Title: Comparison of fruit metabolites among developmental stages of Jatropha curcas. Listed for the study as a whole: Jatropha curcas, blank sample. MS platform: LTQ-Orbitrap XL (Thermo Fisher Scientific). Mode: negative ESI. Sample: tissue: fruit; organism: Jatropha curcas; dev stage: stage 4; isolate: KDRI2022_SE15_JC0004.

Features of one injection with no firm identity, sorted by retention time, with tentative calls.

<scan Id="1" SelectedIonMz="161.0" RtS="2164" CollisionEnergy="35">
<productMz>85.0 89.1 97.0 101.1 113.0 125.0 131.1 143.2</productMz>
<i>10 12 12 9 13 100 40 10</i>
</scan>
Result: Best ion formula, uncertain: C6H3Cl2O-. This scan alone may not settle the call.

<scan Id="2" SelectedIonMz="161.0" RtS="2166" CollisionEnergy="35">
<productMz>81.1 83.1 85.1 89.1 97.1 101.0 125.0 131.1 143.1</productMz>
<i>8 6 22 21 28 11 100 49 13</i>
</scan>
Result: Best ion formula, uncertain: C6H3Cl2O-. This scan alone may not settle the call.

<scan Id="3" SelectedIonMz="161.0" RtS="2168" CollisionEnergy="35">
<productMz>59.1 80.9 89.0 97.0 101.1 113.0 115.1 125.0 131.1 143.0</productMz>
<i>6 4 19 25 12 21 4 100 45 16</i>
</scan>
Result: Best ion formula, uncertain: C6H3Cl2O-. This scan alone may not settle the call.

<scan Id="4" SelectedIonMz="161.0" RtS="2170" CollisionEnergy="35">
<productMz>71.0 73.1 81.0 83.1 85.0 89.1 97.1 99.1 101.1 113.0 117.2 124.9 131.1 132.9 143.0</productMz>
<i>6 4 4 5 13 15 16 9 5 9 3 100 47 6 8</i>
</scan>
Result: Best ion formula, uncertain: C6H3Cl2O-. This scan alone may not settle the call.

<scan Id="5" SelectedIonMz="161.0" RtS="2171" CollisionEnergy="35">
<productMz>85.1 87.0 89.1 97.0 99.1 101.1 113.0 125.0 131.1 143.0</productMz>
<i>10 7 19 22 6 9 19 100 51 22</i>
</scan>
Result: Best ion formula, uncertain: C6H3Cl2O-. May be an in-source fragment.

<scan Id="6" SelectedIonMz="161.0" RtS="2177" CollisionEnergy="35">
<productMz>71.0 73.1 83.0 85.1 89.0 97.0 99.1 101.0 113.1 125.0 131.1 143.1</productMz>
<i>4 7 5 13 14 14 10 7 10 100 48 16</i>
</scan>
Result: Best ion formula, uncertain: C6H3Cl2O-. May be an in-source fragment.

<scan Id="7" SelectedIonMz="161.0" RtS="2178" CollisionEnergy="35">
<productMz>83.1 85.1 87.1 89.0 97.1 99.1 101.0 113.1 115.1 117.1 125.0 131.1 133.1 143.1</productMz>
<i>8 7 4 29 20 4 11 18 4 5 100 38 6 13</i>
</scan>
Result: Best ion formula, uncertain: C6H3Cl2O-. May be an in-source fragment.

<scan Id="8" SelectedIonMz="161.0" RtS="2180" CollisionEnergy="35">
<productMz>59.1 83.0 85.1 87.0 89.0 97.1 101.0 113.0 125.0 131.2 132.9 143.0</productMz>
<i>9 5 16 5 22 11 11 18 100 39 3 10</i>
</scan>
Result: Best ion formula, uncertain: C6H3Cl2O-. May be an in-source fragment.

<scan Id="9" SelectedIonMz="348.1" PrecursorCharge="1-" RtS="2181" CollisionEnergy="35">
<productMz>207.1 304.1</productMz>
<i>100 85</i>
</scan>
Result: [M-H]- of C16H19N3O4S; a weak lead is Ampicillin, CC1(C)SC2C(NC(=O)C(N)c3ccccc3)C(=O)N2C1C(=O)O or something close to it. This scan alone may not settle the call. Confidence 0.68.
Ranked candidates for C16H19N3O4S [M-H]-: Ampicillin, CC1(C)SC2C(NC(=O)C(N)c3ccccc3)C(=O)N2C1C(=O)O: 68%; Penicillin T, CC1(C)SC2C(NC(=O)Cc3ccc(N)cc3)C(=O)N2C1C(=O)O: 3%; not listed: 29%

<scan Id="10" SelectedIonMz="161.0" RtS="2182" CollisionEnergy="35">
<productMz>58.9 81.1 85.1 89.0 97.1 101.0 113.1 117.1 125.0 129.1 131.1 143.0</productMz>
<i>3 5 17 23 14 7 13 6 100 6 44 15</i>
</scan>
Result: Best ion formula, uncertain: C6H3Cl2O-. May be an in-source fragment.

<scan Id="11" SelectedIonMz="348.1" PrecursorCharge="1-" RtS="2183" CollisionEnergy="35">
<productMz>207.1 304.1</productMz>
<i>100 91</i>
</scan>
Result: [M-H]- of C16H19N3O4S; a weak lead is Ampicillin, CC1(C)SC2C(NC(=O)C(N)c3ccccc3)C(=O)N2C1C(=O)O or something close to it. This scan alone may not settle the call. Confidence 0.56.
Ranked candidates for C16H19N3O4S [M-H]-: Ampicillin, CC1(C)SC2C(NC(=O)C(N)c3ccccc3)C(=O)N2C1C(=O)O: 56%; CC1(C)SC2CN(NC(=O)Cc3ccccc3)C(=O)N2C1C(=O)O: 6%; Penicillin T, CC1(C)SC2C(NC(=O)Cc3ccc(N)cc3)C(=O)N2C1C(=O)O: 6%; cephradine, CC1=C(C(=O)O)N2C(=O)C(NC(=O)C(N)C3=CCC=CC3)C2SC1: 4%; not listed: 28%

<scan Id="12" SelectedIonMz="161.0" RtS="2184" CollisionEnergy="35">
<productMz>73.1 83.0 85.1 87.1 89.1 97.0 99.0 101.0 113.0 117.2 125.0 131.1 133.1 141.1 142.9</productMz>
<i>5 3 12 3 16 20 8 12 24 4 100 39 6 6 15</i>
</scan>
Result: Best ion formula, uncertain: C6H3Cl2O-. May be an in-source fragment.

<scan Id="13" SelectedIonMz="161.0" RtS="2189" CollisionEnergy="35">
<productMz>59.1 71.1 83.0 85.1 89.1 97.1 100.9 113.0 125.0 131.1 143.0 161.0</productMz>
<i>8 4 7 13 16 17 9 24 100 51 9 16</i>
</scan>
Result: Best ion formula, uncertain: C6H3Cl2O-. May be an in-source fragment.

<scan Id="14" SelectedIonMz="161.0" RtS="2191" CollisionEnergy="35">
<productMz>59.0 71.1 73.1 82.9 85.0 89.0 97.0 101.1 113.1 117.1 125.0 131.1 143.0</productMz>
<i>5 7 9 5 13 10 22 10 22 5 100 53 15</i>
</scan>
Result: Best ion formula, uncertain: C6H3Cl2O-. May be an in-source fragment.

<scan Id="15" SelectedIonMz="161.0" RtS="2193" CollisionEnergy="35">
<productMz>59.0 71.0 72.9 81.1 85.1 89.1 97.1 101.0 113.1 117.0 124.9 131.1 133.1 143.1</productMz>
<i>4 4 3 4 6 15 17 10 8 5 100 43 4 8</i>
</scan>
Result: Best ion formula, uncertain: C6H3Cl2O-. May be an in-source fragment.

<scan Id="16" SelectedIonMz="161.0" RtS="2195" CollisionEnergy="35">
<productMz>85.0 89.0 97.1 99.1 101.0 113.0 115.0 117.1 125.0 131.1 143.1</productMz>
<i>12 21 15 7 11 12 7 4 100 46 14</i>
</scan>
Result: Ion formula C6H3Cl2O-; adduct and structure open. May be an in-source fragment.

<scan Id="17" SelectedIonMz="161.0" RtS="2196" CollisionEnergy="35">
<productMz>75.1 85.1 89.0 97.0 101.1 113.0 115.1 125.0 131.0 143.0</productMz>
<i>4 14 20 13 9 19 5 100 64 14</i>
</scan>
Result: Ion formula C6H3Cl2O-; adduct and structure open. May be an in-source fragment.

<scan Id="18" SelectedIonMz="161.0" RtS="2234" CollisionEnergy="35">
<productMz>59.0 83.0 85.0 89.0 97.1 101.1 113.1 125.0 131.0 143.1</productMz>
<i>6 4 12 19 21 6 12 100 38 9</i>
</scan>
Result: Best ion formula, uncertain: C6H3Cl2O-. This scan alone may not settle the call.

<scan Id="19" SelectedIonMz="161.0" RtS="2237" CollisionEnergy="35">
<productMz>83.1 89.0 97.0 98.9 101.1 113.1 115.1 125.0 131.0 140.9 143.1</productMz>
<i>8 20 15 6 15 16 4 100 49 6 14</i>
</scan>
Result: Best ion formula, uncertain: C6H3Cl2O-. This scan alone may not settle the call.

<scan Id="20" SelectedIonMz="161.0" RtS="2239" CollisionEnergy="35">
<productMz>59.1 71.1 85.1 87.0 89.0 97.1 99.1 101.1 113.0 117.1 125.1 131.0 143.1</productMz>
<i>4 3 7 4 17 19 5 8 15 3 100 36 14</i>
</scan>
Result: Best ion formula, uncertain: C6H3Cl2O-. This scan alone may not settle the call.

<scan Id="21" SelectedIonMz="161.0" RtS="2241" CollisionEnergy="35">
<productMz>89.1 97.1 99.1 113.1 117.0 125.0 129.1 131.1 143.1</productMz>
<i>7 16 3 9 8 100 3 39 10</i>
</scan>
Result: Best ion formula, uncertain: C6H3Cl2O-. This scan alone may not settle the call.

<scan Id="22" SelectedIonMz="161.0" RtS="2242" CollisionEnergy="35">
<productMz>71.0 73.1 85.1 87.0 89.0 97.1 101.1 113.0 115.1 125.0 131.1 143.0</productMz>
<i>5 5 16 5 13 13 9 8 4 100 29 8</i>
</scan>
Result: Best ion formula, uncertain: C6H3Cl2O-. This scan alone may not settle the call.

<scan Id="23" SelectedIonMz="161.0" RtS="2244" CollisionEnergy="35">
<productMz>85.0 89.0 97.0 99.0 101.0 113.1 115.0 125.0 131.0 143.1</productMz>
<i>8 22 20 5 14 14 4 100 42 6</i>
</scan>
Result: Best ion formula, uncertain: C6H3Cl2O-. This scan alone may not settle the call.

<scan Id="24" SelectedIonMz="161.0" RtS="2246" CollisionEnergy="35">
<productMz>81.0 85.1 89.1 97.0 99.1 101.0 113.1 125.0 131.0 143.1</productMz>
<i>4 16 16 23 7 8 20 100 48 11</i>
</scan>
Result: Best ion formula, uncertain: C6H3Cl2O-. This scan alone may not settle the call.

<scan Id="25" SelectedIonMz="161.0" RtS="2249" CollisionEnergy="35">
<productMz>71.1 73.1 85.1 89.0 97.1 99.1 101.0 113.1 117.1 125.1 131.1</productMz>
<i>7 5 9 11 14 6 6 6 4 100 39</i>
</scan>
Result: Best ion formula, uncertain: C6H3Cl2O-. May be an in-source fragment.
